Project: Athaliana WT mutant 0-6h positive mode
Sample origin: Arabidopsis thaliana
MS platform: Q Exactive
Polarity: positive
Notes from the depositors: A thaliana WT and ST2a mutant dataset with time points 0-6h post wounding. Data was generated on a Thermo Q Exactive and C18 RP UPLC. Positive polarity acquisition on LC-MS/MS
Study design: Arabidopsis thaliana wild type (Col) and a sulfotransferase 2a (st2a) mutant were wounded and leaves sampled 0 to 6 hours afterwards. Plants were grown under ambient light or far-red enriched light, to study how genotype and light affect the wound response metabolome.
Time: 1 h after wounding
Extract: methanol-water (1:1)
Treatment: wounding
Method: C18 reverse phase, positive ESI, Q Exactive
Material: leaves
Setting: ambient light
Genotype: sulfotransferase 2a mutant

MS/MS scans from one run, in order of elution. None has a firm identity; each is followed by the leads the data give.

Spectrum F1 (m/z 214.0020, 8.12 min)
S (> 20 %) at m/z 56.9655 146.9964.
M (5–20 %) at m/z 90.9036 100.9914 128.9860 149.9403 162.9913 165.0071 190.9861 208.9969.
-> Probably not a sample metabolite as such: calcium adduct ion, CaC6H8NO5+.

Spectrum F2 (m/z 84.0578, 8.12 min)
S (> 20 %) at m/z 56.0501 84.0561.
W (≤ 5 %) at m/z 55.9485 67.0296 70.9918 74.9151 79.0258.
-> By mass alone: 67.0296 C3H3N2+, 56.0501 C3H6N+. No formula scored well. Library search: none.

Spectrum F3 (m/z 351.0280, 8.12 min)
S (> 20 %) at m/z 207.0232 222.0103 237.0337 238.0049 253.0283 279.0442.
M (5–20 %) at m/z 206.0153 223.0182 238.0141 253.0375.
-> Candidate ion formulas, none certain: C14H11N2O7S+ (score 0.48, explains 97%). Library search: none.

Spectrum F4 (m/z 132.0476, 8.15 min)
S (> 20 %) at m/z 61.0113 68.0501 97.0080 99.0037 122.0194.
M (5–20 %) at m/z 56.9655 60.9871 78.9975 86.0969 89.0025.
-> Best ion formula, uncertain: C5H10NOS+. Much of the strong signal is not assigned to this ion.

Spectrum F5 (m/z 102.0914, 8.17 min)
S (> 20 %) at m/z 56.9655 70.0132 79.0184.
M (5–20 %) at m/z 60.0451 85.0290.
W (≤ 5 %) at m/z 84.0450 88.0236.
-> Best ion formula, uncertain: C5H12NO+. This spectrum alone may not be enough to confirm it. Much of the strong signal is not assigned to this ion.

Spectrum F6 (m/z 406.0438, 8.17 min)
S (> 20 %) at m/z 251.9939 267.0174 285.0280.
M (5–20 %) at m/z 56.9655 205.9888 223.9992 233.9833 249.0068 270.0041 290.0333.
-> Likely metal adduct ion.

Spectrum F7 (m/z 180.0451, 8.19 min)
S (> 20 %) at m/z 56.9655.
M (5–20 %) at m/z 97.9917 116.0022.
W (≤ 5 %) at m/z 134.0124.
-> Probably not a sample metabolite as such: calcium adduct ion, CaC6H10N3O+.

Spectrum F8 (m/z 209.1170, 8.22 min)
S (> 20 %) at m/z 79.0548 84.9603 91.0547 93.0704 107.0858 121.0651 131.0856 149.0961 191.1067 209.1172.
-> The ion is C12H17O3+.
Peak assignments: m/z 79.0548 C6H7+ | m/z 91.0547 C7H7+ | m/z 93.0704 C7H9+ | m/z 107.0858 C8H11+ | m/z 121.0651 C8H9O+ (loss of C4H8O2) | m/z 131.0856 C10H11+ (loss of C2H6O3) | m/z 149.0961 C10H13O+ (loss of C2H4O2) | m/z 191.1067 C12H15O2+ (loss of H2O) | m/z 209.1172 C12H17O3+ (precursor)
